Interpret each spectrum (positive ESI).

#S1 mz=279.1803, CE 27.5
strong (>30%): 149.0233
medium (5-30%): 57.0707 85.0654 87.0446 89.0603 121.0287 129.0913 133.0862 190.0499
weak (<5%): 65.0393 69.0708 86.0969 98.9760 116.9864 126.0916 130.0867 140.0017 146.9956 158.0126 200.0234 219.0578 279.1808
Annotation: Ion formula probably C13H27O6+.

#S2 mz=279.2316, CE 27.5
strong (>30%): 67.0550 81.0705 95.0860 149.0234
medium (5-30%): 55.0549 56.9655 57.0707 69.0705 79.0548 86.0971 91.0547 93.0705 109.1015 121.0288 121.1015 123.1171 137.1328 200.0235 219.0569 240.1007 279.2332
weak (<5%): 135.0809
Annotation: Ion formula C18H31O2+; adduct and structure open. Likely class: Fatty Acyls. Confidence 1.00.
Assigned peaks: 55.0549 = C4H7+ | 57.0707 = C4H9+ | 67.0550 = C5H7+ | 69.0705 = C5H9+ | 79.0548 = C6H7+ | 81.0705 = C6H9+ | 91.0547 = C7H7+ | 93.0705 = C7H9+ | 95.0860 = C7H11+ | 109.1015 = C8H13+ | 121.1015 = C9H13+ | 123.1171 = C9H15+ | 135.0809 = C9H11O+ | 137.1328 = C10H17+ | 279.2332 = precursor

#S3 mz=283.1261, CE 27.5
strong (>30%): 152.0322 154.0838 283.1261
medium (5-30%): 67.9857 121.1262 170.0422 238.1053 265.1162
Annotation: Tentatively gamma-Glutamylleucine, CC(C)CC(NC(=O)CCC(N)C(=O)O)C(=O)O or a related isomer (C11H20N2O5, [M+Na]+). Likely class: Carboxylic acids and derivatives. Confidence 0.53.
Candidates for C11H20N2O5 [M+Na]+, with the chance of each: gamma-Glutamylleucine, CC(C)CC(NC(=O)CCC(N)C(=O)O)C(=O)O, p=0.15 | gamma-Glu-Ile, CCC(C)C(NC(=O)CCC(N)C(=O)O)C(=O)O, p=0.05 | none of these, p=0.80
Assigned peaks: 152.0322 = C5H7NNaO3+ | 154.0838 = C6H13NNaO2+ | 170.0422 = C5H9NNaO4+ | 238.1053 = C10H17NNaO4+ loss of CH3NO | 265.1162 = C11H18N2NaO4+ loss of H2O | 283.1261 = precursor

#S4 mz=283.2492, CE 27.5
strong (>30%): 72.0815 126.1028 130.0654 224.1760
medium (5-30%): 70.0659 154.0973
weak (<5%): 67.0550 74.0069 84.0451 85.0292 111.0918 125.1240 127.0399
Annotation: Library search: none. Formula: undetermined. Precursor loses C3H9N to 224.1760. By mass alone: 154.0973 C7H12N3O+, 126.1028 C6H12N3+.

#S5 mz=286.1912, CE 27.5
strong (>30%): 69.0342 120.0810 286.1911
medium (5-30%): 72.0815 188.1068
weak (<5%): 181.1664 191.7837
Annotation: C17H24N3O+; most likely C17H23N3O as [M+H]+. No structure assigned. Confidence 0.74.
Candidates for C17H23N3O [M+H]+, with the chance of each: 4-[2-[2-(4-aminophenoxy)ethyl-methylamino]ethyl]aniline, CN(CCOc1ccc(N)cc1)CCc1ccc(N)cc1, p=0.27 | CC12CN3CC(C)(CN(C1)C3(C)c1ccc(N)cc1)C2=O, p=0.06 | CC12CN3CC(C)(CN(C1)C3(C)c1cccc(N)c1)C2=O, p=0.06 | none of these, p=0.61
Assigned peaks: 69.0342 = C4H5O+ | 72.0815 = C4H10N+ | 120.0810 = C8H10N+ | 188.1068 = C12H14NO+ loss of C5H10N2 | 286.1911 = precursor

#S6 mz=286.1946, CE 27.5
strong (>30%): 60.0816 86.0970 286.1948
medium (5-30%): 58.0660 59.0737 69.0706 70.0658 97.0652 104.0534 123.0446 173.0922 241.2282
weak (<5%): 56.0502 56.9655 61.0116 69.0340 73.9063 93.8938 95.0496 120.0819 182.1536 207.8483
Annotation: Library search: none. Formula: undetermined. By mass alone: 97.0652 C6H9O+, 86.0970 C5H12N+.

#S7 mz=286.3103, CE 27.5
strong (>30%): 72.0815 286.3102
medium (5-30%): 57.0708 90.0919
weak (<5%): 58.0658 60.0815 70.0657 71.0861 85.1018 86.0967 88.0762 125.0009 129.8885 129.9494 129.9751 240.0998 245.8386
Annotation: C18H40NO+; most likely C18H40NO as [M]+. No structure assigned. Likely class: Organonitrogen compounds. Confidence 0.82.
Candidates for C18H40NO [M]+, with the chance of each: 2-hydroxyethyl-dimethyl-tetradecylazanium, CCCCCCCCCCCCCC[N+](C)(C)CCO, p=0.48 | none of these, p=0.52
Assigned peaks: 57.0708 = C4H9+ | 58.0658 = C3H8N+ | 60.0815 = C3H10N+ | 70.0657 = C4H8N+ | 71.0861 = C5H11+ | 72.0815 = C4H10N+ | 85.1018 = C6H13+ | 86.0967 = C5H12N+ | 88.0762 = C4H10NO+ | 90.0919 = C4H12NO+ | 286.3102 = precursor

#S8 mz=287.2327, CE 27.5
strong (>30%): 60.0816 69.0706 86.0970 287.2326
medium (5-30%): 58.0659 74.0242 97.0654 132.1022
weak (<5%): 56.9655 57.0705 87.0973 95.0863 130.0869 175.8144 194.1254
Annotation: Ion formula probably C15H31N2O3+. Likely class: Carboxylic acids and derivatives. Confidence 0.79.
Assigned peaks: 58.0659 = C3H8N+ | 60.0816 = C3H10N+ | 69.0706 = C5H9+ | 74.0242 = C2H4NO2+ | 86.0970 = C5H12N+ | 97.0654 = C6H9O+ | 132.1022 = C6H14NO2+ | 287.2326 = precursor

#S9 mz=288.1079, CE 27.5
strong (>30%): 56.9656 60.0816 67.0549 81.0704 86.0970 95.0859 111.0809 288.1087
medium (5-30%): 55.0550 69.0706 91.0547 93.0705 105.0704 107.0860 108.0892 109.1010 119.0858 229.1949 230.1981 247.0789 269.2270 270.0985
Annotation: Ion formula probably C12H18NO7+. Confidence 0.57.
Assigned peaks: 55.0550 = C4H7+ | 60.0816 = C3H10N+ | 67.0549 = C5H7+ | 69.0706 = C5H9+ | 81.0704 = C6H9+ | 86.0970 = C5H12N+ | 91.0547 = C7H7+ | 93.0705 = C7H9+ | 95.0859 = C7H11+ | 105.0704 = C8H9+ | 107.0860 = C8H11+ | 109.1010 = C8H13+ | 111.0809 = C7H11O+ | 119.0858 = C9H11+ | 270.0985 = C12H16NO6+ loss of H2O | 288.1087 = precursor

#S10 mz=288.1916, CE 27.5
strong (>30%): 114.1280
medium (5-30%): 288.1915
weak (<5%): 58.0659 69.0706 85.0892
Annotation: C13H26N3O4+; most likely C13H25N3O4 as [M+H]+. No structure assigned. Confidence 0.73.
Assigned peaks: 58.0659 = C3H8N+ | 114.1280 = C7H16N+ | 288.1915 = precursor

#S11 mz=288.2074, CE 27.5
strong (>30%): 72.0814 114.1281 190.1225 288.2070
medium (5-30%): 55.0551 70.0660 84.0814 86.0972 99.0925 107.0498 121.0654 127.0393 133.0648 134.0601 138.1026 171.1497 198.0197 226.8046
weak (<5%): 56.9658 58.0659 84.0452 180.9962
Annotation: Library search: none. Candidate ion formulas, none certain: C17H26N3O+ (score 0.45, explains 65%). By mass alone: 138.1026 C7H12N3+, 121.0654 C8H9O+, 114.1281 C7H16N+, 107.0498 C7H7O+, 84.0814 C5H10N+, 72.0814 C4H10N+.

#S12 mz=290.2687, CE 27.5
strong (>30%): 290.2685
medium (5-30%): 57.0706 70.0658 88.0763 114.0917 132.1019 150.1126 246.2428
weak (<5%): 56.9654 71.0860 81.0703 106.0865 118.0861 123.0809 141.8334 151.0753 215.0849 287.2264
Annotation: Tentatively decyl-tris(2-hydroxyethyl)azanium, CCCCCCCCCC[N+](CCO)(CCO)CCO or a related isomer (C16H36NO3, [M]+). Likely class: Organonitrogen compounds. Confidence 0.52.
Candidates for C16H36NO3 [M]+, with the chance of each: decyl-tris(2-hydroxyethyl)azanium, CCCCCCCCCC[N+](CCO)(CCO)CCO, p=0.52 | none of these, p=0.48
Assigned peaks: 57.0706 = C4H9+ | 70.0658 = C4H8N+ | 71.0860 = C5H11+ | 81.0703 = C6H9+ | 88.0763 = C4H10NO+ | 106.0865 = C4H12NO2+ | 114.0917 = C6H12NO+ | 118.0861 = C5H12NO2+ | 123.0809 = C8H11O+ | 132.1019 = C6H14NO2+ | 150.1126 = C6H16NO3+ | 246.2428 = C14H32NO2+ loss of C2H4O | 290.2685 = precursor

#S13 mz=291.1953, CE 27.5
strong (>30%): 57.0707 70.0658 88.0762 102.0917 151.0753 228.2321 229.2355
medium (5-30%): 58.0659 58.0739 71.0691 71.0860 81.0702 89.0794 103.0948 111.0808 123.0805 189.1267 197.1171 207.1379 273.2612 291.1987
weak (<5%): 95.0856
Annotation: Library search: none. Formula: undetermined. By mass alone: 123.0805 C8H11O+, 111.0808 C7H11O+, 102.0917 C5H12NO+, 88.0762 C4H10NO+, 81.0702 C6H9+, 71.0860 C5H11+, 70.0658 C4H8N+.

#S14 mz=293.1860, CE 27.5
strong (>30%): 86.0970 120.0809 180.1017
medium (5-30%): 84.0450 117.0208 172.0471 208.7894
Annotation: Tentatively COC(=O)C(Cc1ccccc1)NC(=O)C(N)CC(C)C or a related isomer (C16H24N2O3, [M+H]+). Likely class: Carboxylic acids and derivatives. Confidence 0.70.
Candidates for C16H24N2O3 [M+H]+, with the chance of each: COC(=O)C(Cc1ccccc1)NC(=O)C(N)CC(C)C, p=0.70 | none of these, p=0.30
Assigned peaks: 84.0450 = C4H6NO+ | 86.0970 = C5H12N+ | 120.0809 = C8H10N+ | 180.1017 = C10H14NO2+

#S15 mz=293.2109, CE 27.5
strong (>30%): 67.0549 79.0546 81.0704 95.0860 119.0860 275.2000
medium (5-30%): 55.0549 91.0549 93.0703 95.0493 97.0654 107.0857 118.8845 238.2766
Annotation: Ion formula C18H29O3+; adduct and structure open. Confidence 1.00.
Assigned peaks: 55.0549 = C4H7+ | 67.0549 = C5H7+ | 79.0546 = C6H7+ | 81.0704 = C6H9+ | 91.0549 = C7H7+ | 93.0703 = C7H9+ | 95.0493 = C6H7O+ | 95.0860 = C7H11+ | 97.0654 = C6H9O+ | 107.0857 = C8H11+ | 119.0860 = C9H11+

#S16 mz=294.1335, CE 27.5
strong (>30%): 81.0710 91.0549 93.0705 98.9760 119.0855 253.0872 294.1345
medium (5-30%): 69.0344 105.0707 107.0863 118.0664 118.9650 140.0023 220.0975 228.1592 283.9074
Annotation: Ion formula probably C15H20NO5+. Confidence 0.79.
Assigned peaks: 69.0344 = C4H5O+ | 81.0710 = C6H9+ | 91.0549 = C7H7+ | 93.0705 = C7H9+ | 105.0707 = C8H9+ | 107.0863 = C8H11+ | 119.0855 = C9H11+ | 220.0975 = C12H14NO3+ loss of C3H6O2 | 294.1345 = precursor

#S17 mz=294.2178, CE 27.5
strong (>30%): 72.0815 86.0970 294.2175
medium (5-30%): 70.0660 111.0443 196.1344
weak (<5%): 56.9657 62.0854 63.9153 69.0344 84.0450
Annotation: Ion formula probably C16H28N3O2+. Confidence 0.74.
Assigned peaks: 70.0660 = C4H8N+ | 72.0815 = C4H10N+ | 86.0970 = C5H12N+ | 111.0443 = C6H7O2+ | 196.1344 = C11H18NO2+ loss of C5H10N2 | 294.2175 = precursor

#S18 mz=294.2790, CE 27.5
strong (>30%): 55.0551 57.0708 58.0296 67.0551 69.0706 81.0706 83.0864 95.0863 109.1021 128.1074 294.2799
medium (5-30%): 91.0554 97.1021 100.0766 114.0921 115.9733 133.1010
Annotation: A weak lead: FA 18:2 amide of methylamine, C19H35NO, [M+H]+. Confidence 0.70.
Assigned peaks: 55.0551 = C4H7+ | 57.0708 = C4H9+ | 58.0296 = C2H4NO+ | 67.0551 = C5H7+ | 69.0706 = C5H9+ | 81.0706 = C6H9+ | 83.0864 = C6H11+ | 95.0863 = C7H11+ | 97.1021 = C7H13+ | 100.0766 = C5H10NO+ | 109.1021 = C8H13+ | 114.0921 = C6H12NO+ | 128.1074 = C7H14NO+ | 133.1010 = C10H13+ | 294.2799 = precursor

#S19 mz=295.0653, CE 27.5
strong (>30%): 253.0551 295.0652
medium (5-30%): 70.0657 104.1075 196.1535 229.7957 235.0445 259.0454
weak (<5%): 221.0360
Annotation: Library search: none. Formula: undetermined. Precursor loses C2H2O to 253.0551. By mass alone: 70.0657 C4H8N+.

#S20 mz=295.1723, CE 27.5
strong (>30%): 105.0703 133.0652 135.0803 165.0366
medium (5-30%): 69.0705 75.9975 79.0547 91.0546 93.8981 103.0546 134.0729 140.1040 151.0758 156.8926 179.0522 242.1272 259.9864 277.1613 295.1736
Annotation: Ion formula probably C17H27O2S+. Confidence 0.79.
Assigned peaks: 69.0705 = C5H9+ | 79.0547 = C6H7+ | 91.0546 = C7H7+ | 103.0546 = C8H7+ | 105.0703 = C8H9+ | 133.0652 = C9H9O+ | 134.0729 = C9H10O+• | 135.0803 = C9H11O+ | 151.0758 = C9H11O2+ | 165.0366 = C9H9OS+ | 179.0522 = C10H11OS+ | 295.1736 = precursor

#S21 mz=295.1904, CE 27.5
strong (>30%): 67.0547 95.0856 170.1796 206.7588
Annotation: Ion formula C17H27O4+; adduct and structure open. Much of the strong signal is not assigned to this ion.

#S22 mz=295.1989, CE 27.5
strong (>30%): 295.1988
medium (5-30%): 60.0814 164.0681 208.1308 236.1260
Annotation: C14H28N2NaO3+; most likely C14H28N2O3 as [M+Na]+. No structure assigned. Confidence 0.71.
Assigned peaks: 60.0814 = C3H10N+ | 164.0681 = C7H11NNaO2+ | 208.1308 = C10H19NNaO2+ loss of C4H9NO | 236.1260 = C11H19NNaO3+ loss of C3H9N | 295.1988 = precursor

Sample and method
Species named by the depositors: Physcomitrium patens
Instrument: Q Exactive
Data set: Reference metabolome of Physcomitrium patens, several tissues, redundant spectra removed
